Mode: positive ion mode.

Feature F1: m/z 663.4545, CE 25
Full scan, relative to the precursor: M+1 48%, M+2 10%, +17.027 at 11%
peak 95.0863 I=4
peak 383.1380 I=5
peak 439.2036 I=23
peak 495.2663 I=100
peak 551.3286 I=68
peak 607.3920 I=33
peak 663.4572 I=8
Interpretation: [M+H]+ of C42H63O4P, probably Tris(2,4-di-tert-butylphenyl)phosphate, CC(C)(C)c1ccc(OP(=O)(Oc2ccc(C(C)(C)C)cc2C(C)(C)C)Oc2ccc(C(C)(C)C)cc2C(C)(C)C)c(C(C)(C)C)c1. Retention 17.6 min.

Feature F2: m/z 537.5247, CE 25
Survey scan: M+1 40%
peak 83.0860 I=8 "C6H11+"
peak 85.1019 I=100 "C6H13+"
peak 109.1022 I=8 "C8H13+"
peak 154.1641 I=9
peak 283.3184 I=10
peak 297.2757 I=7
peak 437.9590 I=8
peak 537.5177 I=35
Interpretation: Best ion formula, uncertain: C35H69O3+. This scan alone may not settle the call. (p = 0.85). Retention 17.6 min.

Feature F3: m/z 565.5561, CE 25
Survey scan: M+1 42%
peak 81.0705 I=6 "C6H9+"
peak 82.9461 I=4
peak 83.0858 I=7 "C6H11+"
peak 85.1018 I=100 "C6H13+"
peak 95.0862 I=6 "C7H11+"
peak 97.1016 I=7 "C7H13+"
peak 99.1173 I=14 "C7H15+"
peak 113.1327 I=9 "C8H17+"
peak 120.8475 I=3
peak 123.1170 I=6 "C9H15+"
peak 127.1485 I=4 "C9H19+"
peak 413.0630 I=5
peak 548.6095 I=6
peak 565.5595 I=41 "C37H73O3+ (precursor)"
Interpretation: Best ion formula, uncertain: C37H73O3+. This scan alone may not settle the call. (p = 0.86). Retention 17.6 min.

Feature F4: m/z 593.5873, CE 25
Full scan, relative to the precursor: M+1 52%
peak 85.1019 I=100 "C6H13+"
peak 95.0857 I=8 "C7H11+"
peak 99.1172 I=10 "C7H15+"
peak 228.8036 I=9
peak 234.2341 I=9
peak 294.1221 I=8
peak 482.0107 I=10
peak 522.6017 I=13
peak 593.5799 I=32
Interpretation: Best ion formula, uncertain: C39H77O3+. (p = 0.59). Retention 17.6 min.
Possible structures for C39H76O3 [M+H]+ (probability): 0.09 19-(hydroxymethyl)octatriacontane-18,21-dione, CCCCCCCCCCCCCCCCCC(=O)CC(CO)C(=O)CCCCCCCCCCCCCCCCC | 0.03 18-hydroxyoctadecyl 2-prop-2-enyloctadecanoate, C=CCC(CCCCCCCCCCCCCCCC)C(=O)OCCCCCCCCCCCCCCCCCCO | 0.88 other

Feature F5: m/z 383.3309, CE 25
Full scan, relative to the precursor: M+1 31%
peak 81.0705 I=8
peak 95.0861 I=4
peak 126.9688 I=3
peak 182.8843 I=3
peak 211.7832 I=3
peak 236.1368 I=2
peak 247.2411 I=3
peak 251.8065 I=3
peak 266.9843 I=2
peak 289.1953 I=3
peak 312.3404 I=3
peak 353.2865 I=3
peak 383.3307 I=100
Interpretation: Best ion formula, uncertain: C27H43O+. Retention 17.7 min.

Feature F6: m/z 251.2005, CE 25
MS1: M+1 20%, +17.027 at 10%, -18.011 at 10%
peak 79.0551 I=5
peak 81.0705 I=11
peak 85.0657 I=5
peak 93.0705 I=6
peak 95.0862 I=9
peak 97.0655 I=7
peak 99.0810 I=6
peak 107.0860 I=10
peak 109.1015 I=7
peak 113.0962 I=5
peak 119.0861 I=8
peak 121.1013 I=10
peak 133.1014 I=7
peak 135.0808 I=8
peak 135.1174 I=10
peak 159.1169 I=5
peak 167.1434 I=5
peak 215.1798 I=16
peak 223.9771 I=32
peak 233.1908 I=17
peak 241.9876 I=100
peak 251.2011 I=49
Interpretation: The ion is C16H27O2+. Retention 17.7 min.

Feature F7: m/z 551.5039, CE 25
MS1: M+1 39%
peak 81.0706 I=24 "C6H9+"
peak 83.0861 I=16 "C6H11+"
peak 85.1018 I=37 "C6H13+"
peak 95.0863 I=35 "C7H11+"
peak 97.1019 I=13 "C7H13+"
peak 109.1017 I=22 "C8H13+"
peak 123.1171 I=8 "C9H15+"
peak 239.2367 I=12
peak 336.8918 I=7
peak 383.1421 I=9
peak 392.2393 I=8
peak 439.2018 I=37
peak 495.2627 I=43
peak 551.5034 I=100 "C35H67O4+ (precursor)"
Interpretation: The ion is C35H67O4+. Likely class: Glycerolipids. (p = 1.00). Retention 17.7 min.

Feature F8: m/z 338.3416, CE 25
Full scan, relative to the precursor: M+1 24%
peak 81.0706 I=17 "C6H9+"
peak 83.0862 I=26 "C6H11+"
peak 85.1018 I=12 "C6H13+"
peak 88.1127 I=46 "C5H14N+"
peak 95.0861 I=23 "C7H11+"
peak 97.0657 I=9 "C6H9O+"
peak 97.1018 I=30 "C7H13+"
peak 100.0763 I=13 "C5H10NO+"
peak 107.0864 I=8 "C8H11+"
peak 109.1017 I=15 "C8H13+"
peak 111.1170 I=19 "C8H15+"
peak 114.0919 I=10 "C6H12NO+"
peak 121.1015 I=11 "C9H13+"
peak 123.1171 I=9 "C9H15+"
peak 125.1332 I=9 "C9H17+"
peak 128.1072 I=12 "C7H14NO+"
peak 135.1171 I=13 "C10H15+"
peak 142.1232 I=11 "C8H16NO+"
peak 149.1330 I=16 "C11H17+"
peak 303.3047 I=29
peak 321.3162 I=26 "C22H41O+ (NH3 lost)"
peak 338.3418 I=100 "C22H44NO+ (precursor)"
Interpretation: Likely formula C22H43NO ([M+H]+, ion C22H44NO+). Likely class: Fatty Acyls. (p = 0.95). Retention 17.7 min.

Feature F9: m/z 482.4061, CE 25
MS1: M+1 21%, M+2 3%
peak 89.0604 I=100
peak 133.0862 I=94
peak 177.1123 I=23
peak 241.9861 I=11
peak 283.1757 I=57 "C12H27O7+"
Interpretation: [M+NH4]+ of C25H52O7; a weak lead is CCCCCCCCCCCCCOCCOCCOCCOCCOCCOCCO or something close to it. Likely class: Organooxygen compounds. (p = 0.52). Retention 17.8 min.
Possible structures for C25H52O7 [M+NH4]+ (probability): 0.32 CCCCCCCCCCCCCOCCOCCOCCOCCOCCOCCO | 0.68 other

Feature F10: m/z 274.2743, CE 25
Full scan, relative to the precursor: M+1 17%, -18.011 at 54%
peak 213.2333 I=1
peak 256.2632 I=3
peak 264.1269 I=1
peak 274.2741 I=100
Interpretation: Best ion formula, uncertain: C16H36NO2+. Retention 17.8 min.

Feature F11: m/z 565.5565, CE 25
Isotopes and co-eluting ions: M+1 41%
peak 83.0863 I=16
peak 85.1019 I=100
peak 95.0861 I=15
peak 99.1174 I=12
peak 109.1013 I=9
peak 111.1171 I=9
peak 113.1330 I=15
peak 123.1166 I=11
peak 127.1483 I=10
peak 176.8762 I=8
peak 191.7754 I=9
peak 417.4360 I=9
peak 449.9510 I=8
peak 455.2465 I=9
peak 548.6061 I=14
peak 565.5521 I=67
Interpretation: Tentative formulas, best first: C37H73O3+, score 0.77. If right, neutral C37H72O3, [M+H]+. If C37H73O3+: assigned ions: 127.1483 C9H19+, 123.1166 C9H15+, 113.1330 C8H17+, 111.1171 C8H15+, 109.1013 C8H13+, 99.1174 C7H15+, 95.0861 C7H11+, 85.1019 C6H13+, 83.0863 C6H11+. Retention 17.8 min.

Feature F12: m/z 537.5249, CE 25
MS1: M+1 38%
peak 85.1019 I=100 "C6H13+"
peak 95.0863 I=8 "C7H11+"
peak 99.1176 I=9 "C7H15+"
peak 160.0527 I=9
peak 165.1628 I=9
peak 169.1724 I=9
peak 282.3185 I=8
peak 537.5195 I=41
Interpretation: Best ion formula, uncertain: C35H69O3+. This scan alone may not settle the call. (p = 0.74). Retention 17.8 min.

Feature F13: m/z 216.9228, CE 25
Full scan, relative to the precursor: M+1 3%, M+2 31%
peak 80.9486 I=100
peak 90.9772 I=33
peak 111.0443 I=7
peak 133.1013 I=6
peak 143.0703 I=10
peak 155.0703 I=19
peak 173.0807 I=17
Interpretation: Likely salt cluster ion: C2H2O4ClNa4+. (p = 0.97). Retention 17.8 min.

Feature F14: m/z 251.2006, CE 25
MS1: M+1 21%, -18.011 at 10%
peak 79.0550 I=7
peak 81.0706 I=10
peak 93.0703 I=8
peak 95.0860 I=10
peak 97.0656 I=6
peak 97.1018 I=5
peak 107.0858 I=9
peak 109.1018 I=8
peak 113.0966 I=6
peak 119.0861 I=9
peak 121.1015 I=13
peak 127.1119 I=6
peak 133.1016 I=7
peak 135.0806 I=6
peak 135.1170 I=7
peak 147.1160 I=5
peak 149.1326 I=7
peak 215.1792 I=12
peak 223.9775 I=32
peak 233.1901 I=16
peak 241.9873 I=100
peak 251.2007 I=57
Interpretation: The ion is C16H27O2+. Retention 17.8 min.

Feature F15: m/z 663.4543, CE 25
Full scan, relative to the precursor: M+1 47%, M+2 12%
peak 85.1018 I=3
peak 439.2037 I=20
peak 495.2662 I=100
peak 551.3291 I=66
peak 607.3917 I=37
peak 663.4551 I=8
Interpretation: [M+H]+ of C42H63O4P, probably Tris(2,4-di-tert-butylphenyl)phosphate, CC(C)(C)c1ccc(OP(=O)(Oc2ccc(C(C)(C)C)cc2C(C)(C)C)Oc2ccc(C(C)(C)C)cc2C(C)(C)C)c(C(C)(C)C)c1. Retention 17.9 min.

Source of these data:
Organism or sample type: Homo sapiens
Acquired on: Thermo Q Exactive Orbitrap
This injection: medium: DMEM with 10% fetal bovine serum; genotype: STBD1 knockdown (shSTBD1); extract: methanol-chloroform lipid extraction; material: renal cancer cells; strain: RCC4; method: positive ion mode
Data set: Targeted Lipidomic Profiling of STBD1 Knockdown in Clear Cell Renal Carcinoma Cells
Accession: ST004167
